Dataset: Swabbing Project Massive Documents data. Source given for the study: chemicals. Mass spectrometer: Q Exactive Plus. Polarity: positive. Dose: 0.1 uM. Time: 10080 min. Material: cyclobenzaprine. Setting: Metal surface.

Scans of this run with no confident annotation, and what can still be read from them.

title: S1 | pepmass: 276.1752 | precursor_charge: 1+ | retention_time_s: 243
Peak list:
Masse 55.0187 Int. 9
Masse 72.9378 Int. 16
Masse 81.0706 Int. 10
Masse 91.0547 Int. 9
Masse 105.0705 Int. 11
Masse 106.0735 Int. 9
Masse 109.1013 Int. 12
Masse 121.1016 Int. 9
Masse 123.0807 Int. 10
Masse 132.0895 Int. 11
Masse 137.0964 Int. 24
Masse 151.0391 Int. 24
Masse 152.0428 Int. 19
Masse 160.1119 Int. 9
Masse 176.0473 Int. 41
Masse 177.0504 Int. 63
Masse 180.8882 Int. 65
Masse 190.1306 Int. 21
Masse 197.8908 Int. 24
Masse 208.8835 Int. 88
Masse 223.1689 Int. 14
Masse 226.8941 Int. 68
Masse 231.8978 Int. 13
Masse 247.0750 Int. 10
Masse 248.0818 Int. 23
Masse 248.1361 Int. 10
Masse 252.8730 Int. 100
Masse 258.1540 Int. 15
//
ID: Ion formula probably C20H22N+. A better scan would help confirm this. Much of the strong signal is not assigned to this ion.

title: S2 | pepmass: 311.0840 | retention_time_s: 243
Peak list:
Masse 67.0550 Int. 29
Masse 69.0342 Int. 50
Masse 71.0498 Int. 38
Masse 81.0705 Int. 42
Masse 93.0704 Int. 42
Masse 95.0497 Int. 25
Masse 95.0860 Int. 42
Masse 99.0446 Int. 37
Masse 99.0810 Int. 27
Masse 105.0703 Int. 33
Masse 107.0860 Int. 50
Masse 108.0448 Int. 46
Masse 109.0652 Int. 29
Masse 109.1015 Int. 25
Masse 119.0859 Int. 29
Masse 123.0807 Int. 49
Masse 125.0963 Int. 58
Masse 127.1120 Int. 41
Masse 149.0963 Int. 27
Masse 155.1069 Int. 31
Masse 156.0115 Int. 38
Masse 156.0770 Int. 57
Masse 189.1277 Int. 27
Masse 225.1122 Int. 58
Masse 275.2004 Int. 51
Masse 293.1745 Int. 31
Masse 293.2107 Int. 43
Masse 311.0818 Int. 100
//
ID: Likely Sulfadimethoxine, COc1cc(NS(=O)(=O)c2ccc(N)cc2)nc(OC)n1 or a close isomer (C12H14N4O4S, [M+H]+). A better scan would help confirm this. Confidence 0.82.
Structure candidates for C12H14N4O4S [M+H]+, most likely first: Sulfadimethoxine, COc1cc(NS(=O)(=O)c2ccc(N)cc2)nc(OC)n1: 0.35; Sulfadoxine, COc1ncnc(NS(=O)(=O)c2ccc(N)cc2)c1OC: 0.07; sulphamoprine, COc1cc(OC)nc(NS(=O)(=O)c2ccc(N)cc2)n1: 0.05; something else: 0.53

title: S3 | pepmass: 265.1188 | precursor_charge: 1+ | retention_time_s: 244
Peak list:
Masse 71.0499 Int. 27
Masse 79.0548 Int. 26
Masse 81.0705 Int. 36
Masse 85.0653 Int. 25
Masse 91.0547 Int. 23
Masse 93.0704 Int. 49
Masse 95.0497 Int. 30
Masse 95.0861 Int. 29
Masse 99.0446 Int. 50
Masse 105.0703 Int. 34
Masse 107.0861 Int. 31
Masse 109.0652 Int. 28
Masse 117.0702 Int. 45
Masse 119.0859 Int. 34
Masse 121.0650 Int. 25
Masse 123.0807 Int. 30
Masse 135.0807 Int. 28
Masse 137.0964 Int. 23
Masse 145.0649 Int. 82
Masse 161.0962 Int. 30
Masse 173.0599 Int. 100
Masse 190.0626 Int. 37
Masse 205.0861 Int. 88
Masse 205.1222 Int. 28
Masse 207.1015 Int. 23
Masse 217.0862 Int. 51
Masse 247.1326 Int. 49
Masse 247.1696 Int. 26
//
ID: Ion formula probably C13H17N2O4+. Confidence 0.60.

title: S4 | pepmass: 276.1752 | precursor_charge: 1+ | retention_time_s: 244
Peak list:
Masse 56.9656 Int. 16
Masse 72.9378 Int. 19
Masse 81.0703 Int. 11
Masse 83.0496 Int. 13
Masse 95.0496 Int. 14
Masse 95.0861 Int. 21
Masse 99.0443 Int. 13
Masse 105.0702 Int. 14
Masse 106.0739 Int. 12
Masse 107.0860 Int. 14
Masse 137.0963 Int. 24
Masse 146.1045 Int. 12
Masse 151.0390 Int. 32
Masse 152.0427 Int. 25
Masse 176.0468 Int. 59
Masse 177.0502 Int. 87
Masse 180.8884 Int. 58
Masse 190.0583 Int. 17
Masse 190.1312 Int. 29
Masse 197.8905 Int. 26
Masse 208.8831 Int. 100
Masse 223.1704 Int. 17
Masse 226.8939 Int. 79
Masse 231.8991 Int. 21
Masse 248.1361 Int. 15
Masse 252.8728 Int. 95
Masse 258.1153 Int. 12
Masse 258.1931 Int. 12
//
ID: Ion formula probably C20H22N+. A better scan would help confirm this. Much of the strong signal is not assigned to this ion.

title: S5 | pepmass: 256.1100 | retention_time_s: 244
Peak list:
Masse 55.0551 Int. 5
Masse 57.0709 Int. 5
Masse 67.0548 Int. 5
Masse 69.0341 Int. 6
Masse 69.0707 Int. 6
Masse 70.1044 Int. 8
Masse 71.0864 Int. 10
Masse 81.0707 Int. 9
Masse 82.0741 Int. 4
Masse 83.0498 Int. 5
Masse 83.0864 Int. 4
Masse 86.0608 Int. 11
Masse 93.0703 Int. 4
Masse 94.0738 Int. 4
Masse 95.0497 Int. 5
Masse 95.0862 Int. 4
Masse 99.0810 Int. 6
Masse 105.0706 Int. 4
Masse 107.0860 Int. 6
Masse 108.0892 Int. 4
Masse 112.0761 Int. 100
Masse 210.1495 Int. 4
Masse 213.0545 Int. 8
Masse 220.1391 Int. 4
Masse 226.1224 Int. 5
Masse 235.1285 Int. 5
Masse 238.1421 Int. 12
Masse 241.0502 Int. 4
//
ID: Ion formula probably C13H19ClNO2+. The call may need more than this one scan. Confidence 0.60.
Structure candidates for C13H18ClNO2 [M+H]+, most likely first: Radafaxine, CC1NC(C)(C)COC1(O)c1cccc(Cl)c1: 0.14; hydroxybupropion, CC(NC(C)(C)CO)C(=O)c1cccc(Cl)c1: 0.03; something else: 0.83

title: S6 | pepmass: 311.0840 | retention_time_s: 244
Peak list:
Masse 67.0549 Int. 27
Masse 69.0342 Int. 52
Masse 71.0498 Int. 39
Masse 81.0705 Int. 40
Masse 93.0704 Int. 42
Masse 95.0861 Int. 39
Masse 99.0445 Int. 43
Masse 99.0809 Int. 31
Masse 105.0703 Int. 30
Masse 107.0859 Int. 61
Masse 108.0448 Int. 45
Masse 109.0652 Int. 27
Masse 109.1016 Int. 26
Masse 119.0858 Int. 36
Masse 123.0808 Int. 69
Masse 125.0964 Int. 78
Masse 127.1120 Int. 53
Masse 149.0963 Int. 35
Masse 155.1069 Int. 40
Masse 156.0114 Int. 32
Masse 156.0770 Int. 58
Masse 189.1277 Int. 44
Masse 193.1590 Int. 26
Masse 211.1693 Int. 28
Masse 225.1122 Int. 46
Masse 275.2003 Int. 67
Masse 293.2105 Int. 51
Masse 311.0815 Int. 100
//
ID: Likely Sulfadimethoxine, COc1cc(NS(=O)(=O)c2ccc(N)cc2)nc(OC)n1 or a close isomer (C12H14N4O4S, [M+H]+). A better scan would help confirm this. Confidence 0.79.
Structure candidates for C12H14N4O4S [M+H]+, most likely first: Sulfadimethoxine, COc1cc(NS(=O)(=O)c2ccc(N)cc2)nc(OC)n1: 0.35; Sulfadoxine, COc1ncnc(NS(=O)(=O)c2ccc(N)cc2)c1OC: 0.07; sulphamoprine, COc1cc(OC)nc(NS(=O)(=O)c2ccc(N)cc2)n1: 0.05; something else: 0.53

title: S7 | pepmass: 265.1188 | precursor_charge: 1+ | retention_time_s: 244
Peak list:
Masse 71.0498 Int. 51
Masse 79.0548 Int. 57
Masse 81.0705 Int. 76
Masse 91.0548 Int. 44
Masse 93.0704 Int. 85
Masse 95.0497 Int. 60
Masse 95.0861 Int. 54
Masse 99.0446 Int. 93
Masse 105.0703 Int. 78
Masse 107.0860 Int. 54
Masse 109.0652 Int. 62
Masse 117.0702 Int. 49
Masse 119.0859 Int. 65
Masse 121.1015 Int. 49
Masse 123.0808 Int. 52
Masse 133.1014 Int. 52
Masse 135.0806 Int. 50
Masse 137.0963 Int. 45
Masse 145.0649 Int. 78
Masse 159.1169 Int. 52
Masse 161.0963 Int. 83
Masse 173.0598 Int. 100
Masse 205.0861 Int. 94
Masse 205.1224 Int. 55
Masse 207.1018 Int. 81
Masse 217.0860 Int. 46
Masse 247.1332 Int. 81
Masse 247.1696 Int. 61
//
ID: Ion formula probably C13H17N2O4+. Confidence 0.60.

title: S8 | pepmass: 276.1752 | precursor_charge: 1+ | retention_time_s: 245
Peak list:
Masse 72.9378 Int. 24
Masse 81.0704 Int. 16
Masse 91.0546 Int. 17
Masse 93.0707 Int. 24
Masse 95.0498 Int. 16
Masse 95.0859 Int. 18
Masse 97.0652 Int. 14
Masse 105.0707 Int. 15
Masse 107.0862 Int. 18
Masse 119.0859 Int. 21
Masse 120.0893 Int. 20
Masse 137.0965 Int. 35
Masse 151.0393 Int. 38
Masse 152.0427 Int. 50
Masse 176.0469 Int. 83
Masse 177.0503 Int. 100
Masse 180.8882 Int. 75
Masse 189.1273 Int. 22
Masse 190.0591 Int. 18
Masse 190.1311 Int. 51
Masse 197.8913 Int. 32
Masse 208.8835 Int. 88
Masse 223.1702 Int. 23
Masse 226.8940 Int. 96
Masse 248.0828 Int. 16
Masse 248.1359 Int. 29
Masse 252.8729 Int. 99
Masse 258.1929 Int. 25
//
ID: Ion formula probably C20H22N+. A better scan would help confirm this. Much of the strong signal is not assigned to this ion.

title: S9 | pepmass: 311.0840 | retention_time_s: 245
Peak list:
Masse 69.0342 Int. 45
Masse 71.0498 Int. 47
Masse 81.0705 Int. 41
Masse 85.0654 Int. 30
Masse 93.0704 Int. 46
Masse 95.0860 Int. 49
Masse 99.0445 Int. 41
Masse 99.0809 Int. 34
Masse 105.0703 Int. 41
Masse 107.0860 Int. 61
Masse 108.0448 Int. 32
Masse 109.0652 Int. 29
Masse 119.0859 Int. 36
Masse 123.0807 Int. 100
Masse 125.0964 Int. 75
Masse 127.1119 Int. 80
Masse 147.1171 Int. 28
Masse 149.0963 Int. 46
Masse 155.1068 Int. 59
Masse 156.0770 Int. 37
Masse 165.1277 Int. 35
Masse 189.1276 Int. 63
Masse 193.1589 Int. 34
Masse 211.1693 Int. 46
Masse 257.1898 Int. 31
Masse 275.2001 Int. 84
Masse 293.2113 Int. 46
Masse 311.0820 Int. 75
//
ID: Likely Sulfadimethoxine, COc1cc(NS(=O)(=O)c2ccc(N)cc2)nc(OC)n1 or a close isomer (C12H14N4O4S, [M+H]+). A better scan would help confirm this. Confidence 0.77.
Structure candidates for C12H14N4O4S [M+H]+, most likely first: Sulfadimethoxine, COc1cc(NS(=O)(=O)c2ccc(N)cc2)nc(OC)n1: 0.35; Sulfadoxine, COc1ncnc(NS(=O)(=O)c2ccc(N)cc2)c1OC: 0.07; sulphamoprine, COc1cc(OC)nc(NS(=O)(=O)c2ccc(N)cc2)n1: 0.05; something else: 0.53

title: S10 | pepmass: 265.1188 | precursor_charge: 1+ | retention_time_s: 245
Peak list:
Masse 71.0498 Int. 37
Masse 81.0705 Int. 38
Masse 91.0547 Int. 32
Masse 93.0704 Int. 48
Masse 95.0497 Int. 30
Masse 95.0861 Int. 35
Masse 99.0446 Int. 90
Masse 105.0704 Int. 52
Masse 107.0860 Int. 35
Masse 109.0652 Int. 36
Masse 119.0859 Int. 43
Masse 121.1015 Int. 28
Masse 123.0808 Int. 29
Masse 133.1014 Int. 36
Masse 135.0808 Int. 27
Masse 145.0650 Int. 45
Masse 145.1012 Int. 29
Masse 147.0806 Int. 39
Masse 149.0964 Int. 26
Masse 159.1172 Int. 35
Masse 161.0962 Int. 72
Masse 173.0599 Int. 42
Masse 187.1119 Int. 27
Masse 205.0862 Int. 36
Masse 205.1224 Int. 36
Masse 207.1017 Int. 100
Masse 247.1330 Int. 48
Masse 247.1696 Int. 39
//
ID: [M+H]+ of C13H16N2O4, probably Phenylacetylglutamine, NC(=O)CCC(NC(=O)Cc1ccccc1)C(=O)O. Class: Carboxylic acids and derivatives. A better scan would help confirm this. Confidence 0.75.
Structure candidates for C13H16N2O4 [M+H]+, most likely first: Phenylacetylglutamine, NC(=O)CCC(NC(=O)Cc1ccccc1)C(=O)O: 0.75; (2-phenylacetyl) (2S)-2,5-diamino-5-oxopentanoate, NC(=O)CCC(N)C(=O)OC(=O)Cc1ccccc1: 0.04; something else: 0.21

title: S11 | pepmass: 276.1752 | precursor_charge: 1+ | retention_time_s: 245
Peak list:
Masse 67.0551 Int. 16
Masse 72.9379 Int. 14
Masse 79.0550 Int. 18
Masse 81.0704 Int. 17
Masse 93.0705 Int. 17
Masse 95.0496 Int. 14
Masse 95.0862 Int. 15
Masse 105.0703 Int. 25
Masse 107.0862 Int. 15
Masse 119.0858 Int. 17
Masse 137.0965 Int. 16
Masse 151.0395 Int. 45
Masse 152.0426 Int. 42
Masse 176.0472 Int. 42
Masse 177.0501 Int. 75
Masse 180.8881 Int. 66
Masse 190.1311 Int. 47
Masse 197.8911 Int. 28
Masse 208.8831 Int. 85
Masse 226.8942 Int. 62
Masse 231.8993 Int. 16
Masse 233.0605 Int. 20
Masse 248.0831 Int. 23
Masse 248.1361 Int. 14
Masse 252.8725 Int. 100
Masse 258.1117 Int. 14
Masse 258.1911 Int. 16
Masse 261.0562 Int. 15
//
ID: Ion formula probably C20H22N+. A better scan would help confirm this. Much of the strong signal is not assigned to this ion.

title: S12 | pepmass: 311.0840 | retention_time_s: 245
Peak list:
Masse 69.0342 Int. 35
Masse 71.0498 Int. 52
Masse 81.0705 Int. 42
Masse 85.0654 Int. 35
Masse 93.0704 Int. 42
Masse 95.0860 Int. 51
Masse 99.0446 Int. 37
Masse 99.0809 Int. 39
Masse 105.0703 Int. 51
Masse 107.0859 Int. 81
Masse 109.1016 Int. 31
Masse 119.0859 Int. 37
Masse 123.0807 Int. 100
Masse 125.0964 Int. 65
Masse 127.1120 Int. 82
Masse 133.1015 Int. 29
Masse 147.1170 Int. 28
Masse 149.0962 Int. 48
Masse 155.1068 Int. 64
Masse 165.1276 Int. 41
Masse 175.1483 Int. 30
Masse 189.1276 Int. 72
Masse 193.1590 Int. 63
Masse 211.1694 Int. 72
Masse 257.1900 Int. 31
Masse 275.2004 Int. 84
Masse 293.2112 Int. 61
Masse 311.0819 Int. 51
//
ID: Likely Sulfadimethoxine, COc1cc(NS(=O)(=O)c2ccc(N)cc2)nc(OC)n1 or a close isomer (C12H14N4O4S, [M+H]+). A better scan would help confirm this. Confidence 0.72.
Structure candidates for C12H14N4O4S [M+H]+, most likely first: Sulfadimethoxine, COc1cc(NS(=O)(=O)c2ccc(N)cc2)nc(OC)n1: 0.31; Sulfadoxine, COc1ncnc(NS(=O)(=O)c2ccc(N)cc2)c1OC: 0.06; sulphamoprine, COc1cc(OC)nc(NS(=O)(=O)c2ccc(N)cc2)n1: 0.05; something else: 0.58

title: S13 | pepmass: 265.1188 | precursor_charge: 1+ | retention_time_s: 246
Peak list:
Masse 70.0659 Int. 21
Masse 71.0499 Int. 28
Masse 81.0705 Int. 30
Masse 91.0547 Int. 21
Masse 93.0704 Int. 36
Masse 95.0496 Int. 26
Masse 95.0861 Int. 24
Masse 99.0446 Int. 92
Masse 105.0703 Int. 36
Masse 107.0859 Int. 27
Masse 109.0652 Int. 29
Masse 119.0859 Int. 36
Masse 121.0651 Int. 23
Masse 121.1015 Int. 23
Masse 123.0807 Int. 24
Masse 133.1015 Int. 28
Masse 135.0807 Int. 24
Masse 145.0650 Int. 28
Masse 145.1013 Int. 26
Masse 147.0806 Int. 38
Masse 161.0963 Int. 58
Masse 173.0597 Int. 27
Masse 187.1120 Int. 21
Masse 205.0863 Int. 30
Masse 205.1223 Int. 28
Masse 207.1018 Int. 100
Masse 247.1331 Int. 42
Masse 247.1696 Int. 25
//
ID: [M+H]+ of C13H16N2O4, probably Phenylacetylglutamine, NC(=O)CCC(NC(=O)Cc1ccccc1)C(=O)O. Class: Carboxylic acids and derivatives. A better scan would help confirm this. Confidence 0.75.
Structure candidates for C13H16N2O4 [M+H]+, most likely first: Phenylacetylglutamine, NC(=O)CCC(NC(=O)Cc1ccccc1)C(=O)O: 0.75; (2-phenylacetyl) (2S)-2,5-diamino-5-oxopentanoate, NC(=O)CCC(N)C(=O)OC(=O)Cc1ccccc1: 0.04; something else: 0.21

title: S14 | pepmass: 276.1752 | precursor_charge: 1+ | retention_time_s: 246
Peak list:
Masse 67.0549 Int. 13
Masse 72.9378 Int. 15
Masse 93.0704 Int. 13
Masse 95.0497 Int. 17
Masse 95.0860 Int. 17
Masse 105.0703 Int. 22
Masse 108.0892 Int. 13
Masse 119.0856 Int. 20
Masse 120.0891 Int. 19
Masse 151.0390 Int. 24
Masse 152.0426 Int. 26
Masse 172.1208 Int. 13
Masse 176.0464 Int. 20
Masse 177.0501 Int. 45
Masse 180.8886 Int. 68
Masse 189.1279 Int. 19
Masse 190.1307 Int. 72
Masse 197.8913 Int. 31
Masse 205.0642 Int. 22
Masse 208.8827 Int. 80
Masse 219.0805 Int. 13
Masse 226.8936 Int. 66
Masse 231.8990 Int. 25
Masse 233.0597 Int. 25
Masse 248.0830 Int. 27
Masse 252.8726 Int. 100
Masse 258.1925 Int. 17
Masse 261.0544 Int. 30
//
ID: Ion formula probably C20H22N+. A better scan would help confirm this. Much of the strong signal is not assigned to this ion.

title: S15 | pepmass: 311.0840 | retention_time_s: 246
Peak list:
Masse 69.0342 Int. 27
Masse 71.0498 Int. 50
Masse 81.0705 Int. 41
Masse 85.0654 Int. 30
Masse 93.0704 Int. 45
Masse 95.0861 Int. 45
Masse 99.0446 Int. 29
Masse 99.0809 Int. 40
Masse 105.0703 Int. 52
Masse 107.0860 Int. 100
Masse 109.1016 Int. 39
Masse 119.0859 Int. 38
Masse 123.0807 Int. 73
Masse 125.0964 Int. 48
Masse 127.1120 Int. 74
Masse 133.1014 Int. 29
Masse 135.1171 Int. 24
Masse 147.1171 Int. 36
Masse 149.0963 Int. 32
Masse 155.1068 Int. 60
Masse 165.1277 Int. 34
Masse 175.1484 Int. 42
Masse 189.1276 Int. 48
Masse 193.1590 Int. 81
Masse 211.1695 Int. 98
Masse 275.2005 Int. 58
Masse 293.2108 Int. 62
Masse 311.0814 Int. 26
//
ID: Likely Sulfadimethoxine, COc1cc(NS(=O)(=O)c2ccc(N)cc2)nc(OC)n1 or a close isomer (C12H14N4O4S, [M+H]+). A better scan would help confirm this. Confidence 0.73.
Structure candidates for C12H14N4O4S [M+H]+, most likely first: Sulfadimethoxine, COc1cc(NS(=O)(=O)c2ccc(N)cc2)nc(OC)n1: 0.31; Sulfadoxine, COc1ncnc(NS(=O)(=O)c2ccc(N)cc2)c1OC: 0.06; sulphamoprine, COc1cc(OC)nc(NS(=O)(=O)c2ccc(N)cc2)n1: 0.05; something else: 0.58
